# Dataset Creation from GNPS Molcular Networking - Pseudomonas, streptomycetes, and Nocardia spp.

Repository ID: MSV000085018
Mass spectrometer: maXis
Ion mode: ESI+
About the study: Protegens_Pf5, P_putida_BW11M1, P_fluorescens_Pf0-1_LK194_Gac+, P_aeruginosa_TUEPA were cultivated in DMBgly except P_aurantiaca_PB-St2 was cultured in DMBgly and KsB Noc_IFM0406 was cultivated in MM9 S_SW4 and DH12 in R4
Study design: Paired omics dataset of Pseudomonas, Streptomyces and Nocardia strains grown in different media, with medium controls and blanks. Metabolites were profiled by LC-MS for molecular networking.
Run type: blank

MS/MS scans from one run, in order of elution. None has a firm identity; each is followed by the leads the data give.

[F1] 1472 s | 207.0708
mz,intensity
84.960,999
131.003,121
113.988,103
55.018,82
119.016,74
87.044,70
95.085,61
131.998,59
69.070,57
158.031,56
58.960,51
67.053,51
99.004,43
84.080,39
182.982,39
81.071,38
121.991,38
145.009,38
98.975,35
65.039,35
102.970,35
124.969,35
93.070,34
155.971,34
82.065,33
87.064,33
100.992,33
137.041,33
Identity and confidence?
Low-mass fragments fit 87.044 C4H7O2+, 55.018 C3H3O+. Formula: undetermined. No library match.

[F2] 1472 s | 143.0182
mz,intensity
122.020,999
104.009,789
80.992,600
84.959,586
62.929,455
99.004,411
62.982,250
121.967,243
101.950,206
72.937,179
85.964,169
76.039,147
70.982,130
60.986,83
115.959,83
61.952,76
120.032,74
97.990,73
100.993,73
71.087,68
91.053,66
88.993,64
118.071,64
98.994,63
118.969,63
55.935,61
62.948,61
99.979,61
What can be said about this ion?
Low-mass fragments fit 76.039 C2H6NO2+. Formula: undetermined. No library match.

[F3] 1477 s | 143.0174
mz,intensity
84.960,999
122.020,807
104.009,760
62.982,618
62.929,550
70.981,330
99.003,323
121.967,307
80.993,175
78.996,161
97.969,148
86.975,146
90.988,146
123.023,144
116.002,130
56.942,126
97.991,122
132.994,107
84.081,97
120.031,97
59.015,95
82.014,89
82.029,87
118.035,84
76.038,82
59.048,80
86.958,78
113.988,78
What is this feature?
Low-mass fragments fit 76.038 C2H6NO2+. Formula: undetermined. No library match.

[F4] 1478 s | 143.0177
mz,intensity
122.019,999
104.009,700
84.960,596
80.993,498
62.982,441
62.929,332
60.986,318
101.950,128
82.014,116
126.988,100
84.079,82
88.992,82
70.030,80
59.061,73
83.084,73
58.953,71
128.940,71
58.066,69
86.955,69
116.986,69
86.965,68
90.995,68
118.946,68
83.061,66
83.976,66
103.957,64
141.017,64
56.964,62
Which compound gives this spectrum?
Formula: undetermined. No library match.

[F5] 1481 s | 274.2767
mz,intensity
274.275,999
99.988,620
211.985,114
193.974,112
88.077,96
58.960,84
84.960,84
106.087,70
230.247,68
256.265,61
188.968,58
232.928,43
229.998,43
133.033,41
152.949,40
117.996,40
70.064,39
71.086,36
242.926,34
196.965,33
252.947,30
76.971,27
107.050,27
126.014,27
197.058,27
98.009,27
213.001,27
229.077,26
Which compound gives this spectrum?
Low-mass fragments fit 88.077 C4H10NO+, 71.086 C5H11+, 70.064 C4H8N+. Formula: undetermined. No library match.

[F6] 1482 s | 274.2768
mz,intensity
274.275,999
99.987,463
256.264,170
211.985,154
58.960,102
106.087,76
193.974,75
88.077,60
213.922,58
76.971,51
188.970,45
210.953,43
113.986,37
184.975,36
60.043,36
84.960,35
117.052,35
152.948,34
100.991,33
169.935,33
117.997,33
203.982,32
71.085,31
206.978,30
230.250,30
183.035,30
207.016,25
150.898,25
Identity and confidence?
Low-mass fragments fit 71.085 C5H11+. Formula: undetermined. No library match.

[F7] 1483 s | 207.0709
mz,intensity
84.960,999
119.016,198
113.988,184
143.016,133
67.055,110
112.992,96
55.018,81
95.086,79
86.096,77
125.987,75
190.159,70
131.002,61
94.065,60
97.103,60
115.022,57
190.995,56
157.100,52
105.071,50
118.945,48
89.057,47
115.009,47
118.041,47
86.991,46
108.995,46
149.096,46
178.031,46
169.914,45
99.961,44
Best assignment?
Low-mass fragments fit 105.071 C8H9+, 95.086 C7H11+, 94.065 C6H8N+, 55.018 C3H3O+. Formula: undetermined. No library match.

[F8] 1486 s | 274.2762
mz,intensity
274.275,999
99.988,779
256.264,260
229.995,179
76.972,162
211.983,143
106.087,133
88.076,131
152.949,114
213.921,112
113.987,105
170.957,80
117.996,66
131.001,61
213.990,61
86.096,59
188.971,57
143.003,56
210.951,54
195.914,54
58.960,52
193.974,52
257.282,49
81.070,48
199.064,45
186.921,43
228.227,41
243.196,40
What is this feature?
Low-mass fragments fit 106.087 C4H12NO2+. Formula: undetermined. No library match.

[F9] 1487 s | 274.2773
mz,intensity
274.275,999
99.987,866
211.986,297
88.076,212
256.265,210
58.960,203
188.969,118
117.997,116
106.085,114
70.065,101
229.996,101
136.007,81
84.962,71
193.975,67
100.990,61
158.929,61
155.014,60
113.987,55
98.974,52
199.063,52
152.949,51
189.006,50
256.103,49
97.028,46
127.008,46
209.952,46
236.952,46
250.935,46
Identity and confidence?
Low-mass fragments fit 70.065 C4H8N+. Formula: undetermined. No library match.

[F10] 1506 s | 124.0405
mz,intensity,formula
84.960,999,
80.049,755,C5H6N+ (CO2 lost)
124.040,582,precursor
78.034,438,C5H4N+ (CH2O2 lost)
96.045,141,C5H6NO+ (CO lost)
122.096,102,
56.965,97,
79.053,87,
113.987,69,
99.948,63,
106.029,60,C6H4NO+ (H2O lost)
105.069,58,
62.983,55,
109.945,55,
64.928,47,
79.034,45,
62.929,39,
70.014,37,
107.073,33,
83.073,29,
85.991,29,
94.066,29,
72.081,27,
90.991,27,
70.068,26,
80.976,26,
60.986,25,
82.979,25,
Which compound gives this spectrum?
Likely formula C6H5NO2 ([M+H]+, ion C6H6NO2+).

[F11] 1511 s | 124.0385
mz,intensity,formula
84.960,999,
80.050,975,C5H6N+ (CO2 lost)
124.040,620,precursor
96.045,366,C5H6NO+ (CO lost)
122.097,268,
78.033,260,C5H4N+ (CH2O2 lost)
79.055,115,
90.948,111,
102.970,89,
99.948,85,
69.070,82,
109.994,69,
79.040,60,
105.070,60,
100.025,56,
81.052,48,
100.949,48,
106.027,47,
61.007,46,
122.017,43,
94.062,42,
108.070,42,
99.003,41,
85.015,40,
107.062,40,
62.981,39,
64.977,38,
68.050,38,
What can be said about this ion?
Likely formula C6H5NO2 ([M+H]+, ion C6H6NO2+).
Chance of each structure for C6H5NO2 [M+H]+: nicotinic acid, O=C(O)c1cccnc1: 18%; other: 82%

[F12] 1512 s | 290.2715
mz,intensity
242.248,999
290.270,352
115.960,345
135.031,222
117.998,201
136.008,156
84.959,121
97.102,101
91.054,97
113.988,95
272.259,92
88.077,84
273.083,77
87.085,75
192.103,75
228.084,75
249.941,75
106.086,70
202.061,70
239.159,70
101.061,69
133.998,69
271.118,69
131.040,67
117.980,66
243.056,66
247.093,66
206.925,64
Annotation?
Low-mass fragments fit 88.077 C4H10NO+. Formula: undetermined. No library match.

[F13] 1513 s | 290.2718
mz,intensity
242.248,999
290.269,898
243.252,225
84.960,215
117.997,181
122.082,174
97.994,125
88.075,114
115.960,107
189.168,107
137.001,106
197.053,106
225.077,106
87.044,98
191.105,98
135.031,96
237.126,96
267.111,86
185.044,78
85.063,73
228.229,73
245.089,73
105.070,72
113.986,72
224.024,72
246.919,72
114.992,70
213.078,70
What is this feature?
Low-mass fragments fit 88.075 C4H10NO+, 87.044 C4H7O2+. Formula: undetermined. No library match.

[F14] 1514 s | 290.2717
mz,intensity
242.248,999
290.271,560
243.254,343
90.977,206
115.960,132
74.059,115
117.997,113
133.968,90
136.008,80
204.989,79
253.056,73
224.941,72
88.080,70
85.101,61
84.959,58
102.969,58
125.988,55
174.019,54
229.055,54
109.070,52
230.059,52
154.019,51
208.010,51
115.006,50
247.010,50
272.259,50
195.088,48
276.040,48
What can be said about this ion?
Low-mass fragments fit 85.101 C6H13+, 74.059 C3H8NO+. Formula: undetermined. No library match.

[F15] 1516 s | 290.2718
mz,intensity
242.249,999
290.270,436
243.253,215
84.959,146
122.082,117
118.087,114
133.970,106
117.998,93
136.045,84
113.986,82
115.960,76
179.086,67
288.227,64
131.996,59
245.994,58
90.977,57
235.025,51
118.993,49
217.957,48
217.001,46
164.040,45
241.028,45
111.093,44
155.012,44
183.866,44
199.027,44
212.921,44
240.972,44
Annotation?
Formula: undetermined. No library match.

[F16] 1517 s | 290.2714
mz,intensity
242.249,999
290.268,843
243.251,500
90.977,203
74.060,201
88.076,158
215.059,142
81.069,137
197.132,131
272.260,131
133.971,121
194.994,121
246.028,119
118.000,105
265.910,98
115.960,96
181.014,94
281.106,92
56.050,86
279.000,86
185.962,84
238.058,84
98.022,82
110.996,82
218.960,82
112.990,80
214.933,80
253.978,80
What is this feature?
Low-mass fragments fit 88.076 C4H10NO+, 74.060 C3H8NO+, 56.050 C3H6N+. Formula: undetermined. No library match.

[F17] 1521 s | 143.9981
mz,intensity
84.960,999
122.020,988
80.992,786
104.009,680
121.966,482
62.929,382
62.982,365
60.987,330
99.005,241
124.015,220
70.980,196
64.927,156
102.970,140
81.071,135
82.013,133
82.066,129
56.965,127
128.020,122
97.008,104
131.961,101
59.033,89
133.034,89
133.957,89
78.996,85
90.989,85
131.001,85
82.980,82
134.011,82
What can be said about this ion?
Formula: undetermined. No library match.

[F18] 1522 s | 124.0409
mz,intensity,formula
84.960,999,
80.049,637,C5H6N+ (CO2 lost)
124.040,637,precursor
78.034,435,C5H4N+ (CH2O2 lost)
96.045,286,C5H6NO+ (CO lost)
122.097,125,
79.055,100,
72.937,63,
105.069,62,
56.964,54,
80.992,51,
90.948,48,
105.045,43,
62.929,42,
106.028,42,C6H4NO+ (H2O lost)
62.981,39,
117.959,36,
82.065,35,
81.002,30,
92.058,28,
119.041,28,
82.015,27,
107.073,27,
67.984,26,
101.942,25,
81.052,25,
81.070,25,
94.027,24,
What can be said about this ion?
Likely formula C6H5NO2 ([M+H]+, ion C6H6NO2+).

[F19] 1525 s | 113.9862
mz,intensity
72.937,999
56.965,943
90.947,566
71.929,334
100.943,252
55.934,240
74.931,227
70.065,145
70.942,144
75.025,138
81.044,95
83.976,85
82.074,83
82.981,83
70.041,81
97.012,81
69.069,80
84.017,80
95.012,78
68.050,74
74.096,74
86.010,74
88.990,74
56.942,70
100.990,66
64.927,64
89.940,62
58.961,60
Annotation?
Reads as inorganic or metal-containing ion.
